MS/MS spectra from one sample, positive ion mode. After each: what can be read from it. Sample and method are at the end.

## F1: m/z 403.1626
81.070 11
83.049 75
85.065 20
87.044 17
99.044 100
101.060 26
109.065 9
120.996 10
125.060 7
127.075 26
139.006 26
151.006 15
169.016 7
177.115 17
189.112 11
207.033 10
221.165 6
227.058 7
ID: Fragments with one fitting formula: 127.075 C7H11O2+, 125.060 C7H9O2+, 109.065 C7H9O+, 101.060 C5H9O2+, 99.044 C5H7O2+, 87.044 C4H7O2+, 85.065 C5H9O+, 83.049 C5H7O+, 81.070 C6H9+. Observed at 3.5 min.

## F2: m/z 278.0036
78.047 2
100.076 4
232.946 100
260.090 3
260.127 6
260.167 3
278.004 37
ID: Ranked ion formulas (unconfirmed): C6H10NNaO8P+ (47% of fragment height); C13H9ClNO2S+ (45% of fragment height). Mass differences fit C2H7N to 232.946. Observed at 3.6 min.

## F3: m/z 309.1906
81.070 4
83.049 100 C5H7O+
85.065 5 C5H9O+
87.044 7 C4H7O2+
97.065 3
101.060 5 C5H9O2+
103.039 2
111.080 2
125.060 2
127.075 4 C7H11O2+
129.091 4
141.091 12 C8H13O2+
157.086 16 C8H13O3+
233.139 3
245.949 3
291.007 13
291.133 3
309.186 9
ID: Likely formula C14H28O7 ([M+H]+, ion C14H29O7+). Observed at 3.6 min.

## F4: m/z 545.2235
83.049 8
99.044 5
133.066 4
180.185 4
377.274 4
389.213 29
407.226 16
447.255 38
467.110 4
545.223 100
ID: Fragments with one fitting formula: 99.044 C5H7O2+, 83.049 C5H7O+. Observed at 3.6 min.

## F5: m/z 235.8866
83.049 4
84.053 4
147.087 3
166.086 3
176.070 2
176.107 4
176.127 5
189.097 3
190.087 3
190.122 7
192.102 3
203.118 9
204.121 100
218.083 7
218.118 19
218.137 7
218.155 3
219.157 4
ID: Tentative composition C7HBrClNNa+. Observed at 3.7 min.

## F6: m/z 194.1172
93.070 4 C7H9+
101.060 7 C5H9O2+ loss of C6H7N
103.054 5 C8H7+ loss of C3H9NO2
105.070 12 C8H9+ loss of C3H7NO2
118.094 3
121.065 5 C8H9O+ loss of C3H7NO
133.065 20 C9H9O+ loss of C2H7NO
134.060 3 C8H8NO+ loss of C3H8O
135.044 6 C8H7O2+ loss of C3H9N
149.060 5 C9H9O2+ loss of C2H7N
150.091 4 C9H12NO+ loss of C2H4O
151.075 23 C9H11O2+ loss of C2H5N
153.067 34
162.073 7
166.123 6 C10H16NO+ loss of CO
176.070 4
176.107 15 C11H14NO+ loss of H2O
194.118 100 precursor
ID: Tentative composition C11H16NO2+. Observed at 3.7 min.

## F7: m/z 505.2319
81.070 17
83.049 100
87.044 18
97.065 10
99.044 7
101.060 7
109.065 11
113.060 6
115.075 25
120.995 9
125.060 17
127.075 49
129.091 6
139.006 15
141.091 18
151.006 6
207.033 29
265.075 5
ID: Fragments with one fitting formula: 141.091 C8H13O2+, 129.091 C7H13O2+, 127.075 C7H11O2+, 125.060 C7H9O2+, 115.075 C6H11O2+, 113.060 C6H9O2+, 109.065 C7H9O+, 101.060 C5H9O2+, 99.044 C5H7O2+, 97.065 C6H9O+, 87.044 C4H7O2+, 83.049 C5H7O+, 81.070 C6H9+. Observed at 4.2 min.

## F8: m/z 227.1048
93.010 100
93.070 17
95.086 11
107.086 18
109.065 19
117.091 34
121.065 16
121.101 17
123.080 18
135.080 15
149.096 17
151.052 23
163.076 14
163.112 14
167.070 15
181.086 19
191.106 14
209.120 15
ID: Fragments with one fitting formula: 163.112 C11H15O+, 149.096 C10H13O+, 135.080 C9H11O+, 123.080 C8H11O+, 121.101 C9H13+, 121.065 C8H9O+, 117.091 C6H13O2+, 109.065 C7H9O+, 107.086 C8H11+, 95.086 C7H11+, 93.070 C7H9+. Observed at 4.3 min.

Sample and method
Source given for the study: environmental samples
Instrument: Q Exactive
Study design: Non-targeted metabolomics of dissolved organic matter extracted from coral reef seawater in Curacao. The runs are environmental samples with blanks and a pooled QC, and no experimental groups are defined.
Preparation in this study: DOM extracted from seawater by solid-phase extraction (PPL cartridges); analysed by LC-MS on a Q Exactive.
Run details: method: Q Exactive LC-MS; material: coral reef seawater dissolved organic matter; setting: coral reef; extract: solid-phase extraction (PPL)
Study: DOM - Curacao Coral Reef
Tags: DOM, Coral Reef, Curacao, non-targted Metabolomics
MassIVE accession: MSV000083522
